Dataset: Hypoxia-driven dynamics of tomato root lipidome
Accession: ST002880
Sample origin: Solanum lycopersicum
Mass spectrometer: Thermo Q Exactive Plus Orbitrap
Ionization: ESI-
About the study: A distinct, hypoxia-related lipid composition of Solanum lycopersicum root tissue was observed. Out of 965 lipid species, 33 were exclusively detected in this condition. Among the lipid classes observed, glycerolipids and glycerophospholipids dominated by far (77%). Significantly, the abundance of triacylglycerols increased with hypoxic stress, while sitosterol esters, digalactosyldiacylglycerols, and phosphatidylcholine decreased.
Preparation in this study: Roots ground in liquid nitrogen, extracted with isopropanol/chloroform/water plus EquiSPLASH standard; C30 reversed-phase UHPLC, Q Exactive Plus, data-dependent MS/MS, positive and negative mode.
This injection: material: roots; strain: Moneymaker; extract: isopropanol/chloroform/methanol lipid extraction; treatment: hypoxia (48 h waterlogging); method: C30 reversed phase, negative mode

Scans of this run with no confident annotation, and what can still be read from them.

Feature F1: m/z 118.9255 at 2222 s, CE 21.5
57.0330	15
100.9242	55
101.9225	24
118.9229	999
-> Reads as inorganic or metal-containing ion. A better scan would help confirm this. Confidence 0.78. The spectrum may be mixed.

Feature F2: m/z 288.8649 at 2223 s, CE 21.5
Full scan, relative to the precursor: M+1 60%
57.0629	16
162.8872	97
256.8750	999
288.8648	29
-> Reads as inorganic or metal-containing ion. A better scan would help confirm this. Confidence 0.78.

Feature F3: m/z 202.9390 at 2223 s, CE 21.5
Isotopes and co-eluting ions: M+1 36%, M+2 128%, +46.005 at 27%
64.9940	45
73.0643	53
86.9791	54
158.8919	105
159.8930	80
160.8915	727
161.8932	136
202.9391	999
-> Reads as inorganic or metal-containing ion. Confidence 0.80.

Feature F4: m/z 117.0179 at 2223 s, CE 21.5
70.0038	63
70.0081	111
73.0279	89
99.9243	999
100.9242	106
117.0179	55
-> Reads as inorganic or metal-containing ion. Confidence 0.80. The spectrum may be mixed.

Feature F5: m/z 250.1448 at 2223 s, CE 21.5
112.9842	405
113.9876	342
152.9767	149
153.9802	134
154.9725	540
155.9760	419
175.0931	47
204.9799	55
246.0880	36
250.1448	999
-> Reads as inorganic or metal-containing ion. Confidence 0.80. The spectrum may be mixed.

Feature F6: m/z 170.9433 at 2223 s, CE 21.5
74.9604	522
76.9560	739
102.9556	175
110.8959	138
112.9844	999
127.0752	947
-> Reads as inorganic or metal-containing ion. Confidence 0.80. The spectrum may be mixed.

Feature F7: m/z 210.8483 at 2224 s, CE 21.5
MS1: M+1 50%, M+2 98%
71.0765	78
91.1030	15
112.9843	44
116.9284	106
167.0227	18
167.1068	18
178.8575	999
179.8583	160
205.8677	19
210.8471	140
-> Reads as inorganic or metal-containing ion. Confidence 0.80.

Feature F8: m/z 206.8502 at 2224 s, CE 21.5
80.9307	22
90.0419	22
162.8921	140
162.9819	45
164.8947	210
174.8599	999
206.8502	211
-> Reads as inorganic or metal-containing ion. Confidence 0.80.

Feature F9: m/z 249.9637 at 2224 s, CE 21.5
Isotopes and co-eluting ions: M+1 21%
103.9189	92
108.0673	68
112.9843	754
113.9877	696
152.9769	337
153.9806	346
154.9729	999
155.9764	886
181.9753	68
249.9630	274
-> Reads as inorganic or metal-containing ion. Confidence 0.80.

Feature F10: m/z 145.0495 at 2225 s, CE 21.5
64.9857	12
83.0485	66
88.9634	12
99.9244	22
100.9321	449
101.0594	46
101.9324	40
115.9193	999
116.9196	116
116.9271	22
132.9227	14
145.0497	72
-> Reads as inorganic or metal-containing ion. Confidence 0.80. The spectrum may be mixed.

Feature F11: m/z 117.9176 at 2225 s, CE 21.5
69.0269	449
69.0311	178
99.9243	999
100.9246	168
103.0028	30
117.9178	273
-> Reads as inorganic or metal-containing ion. Confidence 0.80. The spectrum may be mixed.

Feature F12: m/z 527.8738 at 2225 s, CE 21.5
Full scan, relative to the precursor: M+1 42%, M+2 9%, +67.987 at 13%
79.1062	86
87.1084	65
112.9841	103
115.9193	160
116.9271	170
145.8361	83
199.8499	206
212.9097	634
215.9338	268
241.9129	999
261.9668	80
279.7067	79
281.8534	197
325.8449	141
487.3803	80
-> Reads as inorganic or metal-containing ion. Confidence 0.80.

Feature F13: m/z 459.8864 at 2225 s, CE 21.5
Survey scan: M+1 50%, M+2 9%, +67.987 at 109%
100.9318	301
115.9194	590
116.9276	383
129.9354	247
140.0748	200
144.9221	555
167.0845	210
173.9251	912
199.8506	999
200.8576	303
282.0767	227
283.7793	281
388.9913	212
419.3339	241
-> Reads as inorganic or metal-containing ion. Confidence 0.80.

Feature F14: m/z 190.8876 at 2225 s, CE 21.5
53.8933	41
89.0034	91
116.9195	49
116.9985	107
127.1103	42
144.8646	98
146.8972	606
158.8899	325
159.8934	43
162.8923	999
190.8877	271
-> Reads as inorganic or metal-containing ion. Confidence 0.80. The spectrum may be mixed.

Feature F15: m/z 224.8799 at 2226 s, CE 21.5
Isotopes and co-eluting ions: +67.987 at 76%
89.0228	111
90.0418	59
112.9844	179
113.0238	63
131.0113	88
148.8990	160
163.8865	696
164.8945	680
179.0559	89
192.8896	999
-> Reads as inorganic or metal-containing ion. Confidence 0.80.

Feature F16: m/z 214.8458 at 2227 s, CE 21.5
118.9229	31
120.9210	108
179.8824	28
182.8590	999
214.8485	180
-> Reads as inorganic or metal-containing ion. A better scan would help confirm this. Confidence 0.78. The spectrum may be mixed.

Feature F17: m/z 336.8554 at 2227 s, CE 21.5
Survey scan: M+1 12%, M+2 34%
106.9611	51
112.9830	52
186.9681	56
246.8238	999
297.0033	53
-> Reads as inorganic or metal-containing ion. Confidence 0.65.

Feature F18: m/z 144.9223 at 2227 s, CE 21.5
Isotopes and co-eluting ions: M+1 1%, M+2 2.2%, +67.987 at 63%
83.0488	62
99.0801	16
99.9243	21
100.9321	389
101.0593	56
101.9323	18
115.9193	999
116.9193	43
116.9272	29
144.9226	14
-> Reads as inorganic or metal-containing ion. Confidence 0.80.

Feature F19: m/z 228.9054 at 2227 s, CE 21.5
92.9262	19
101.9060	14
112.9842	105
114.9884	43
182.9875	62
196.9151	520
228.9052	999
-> Reads as inorganic or metal-containing ion. Confidence 0.80.

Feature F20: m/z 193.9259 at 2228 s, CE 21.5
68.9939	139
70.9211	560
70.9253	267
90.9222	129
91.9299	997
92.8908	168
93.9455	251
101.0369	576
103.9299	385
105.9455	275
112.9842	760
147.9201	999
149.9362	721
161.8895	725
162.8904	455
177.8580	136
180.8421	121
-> Reads as inorganic or metal-containing ion. Confidence 0.80. The spectrum may be mixed.

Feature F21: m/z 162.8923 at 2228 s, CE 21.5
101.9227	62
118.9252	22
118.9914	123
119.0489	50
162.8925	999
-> Reads as inorganic or metal-containing ion. A better scan would help confirm this. Confidence 0.78.

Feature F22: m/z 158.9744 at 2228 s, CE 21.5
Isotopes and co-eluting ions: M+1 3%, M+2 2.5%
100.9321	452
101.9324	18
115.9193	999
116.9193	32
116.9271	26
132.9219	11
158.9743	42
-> Reads as inorganic or metal-containing ion. Confidence 0.80.

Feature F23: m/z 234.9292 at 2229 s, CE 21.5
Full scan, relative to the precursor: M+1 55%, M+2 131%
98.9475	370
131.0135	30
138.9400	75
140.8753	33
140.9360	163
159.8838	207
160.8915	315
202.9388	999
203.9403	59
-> Reads as inorganic or metal-containing ion. Confidence 0.80.

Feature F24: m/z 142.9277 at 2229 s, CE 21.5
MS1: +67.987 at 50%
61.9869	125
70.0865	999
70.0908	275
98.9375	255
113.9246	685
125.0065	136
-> Reads as inorganic or metal-containing ion. A better scan would help confirm this. Confidence 0.78.

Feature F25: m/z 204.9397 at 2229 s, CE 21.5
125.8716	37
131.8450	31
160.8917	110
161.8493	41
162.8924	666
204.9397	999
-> Reads as inorganic or metal-containing ion. Confidence 0.80.
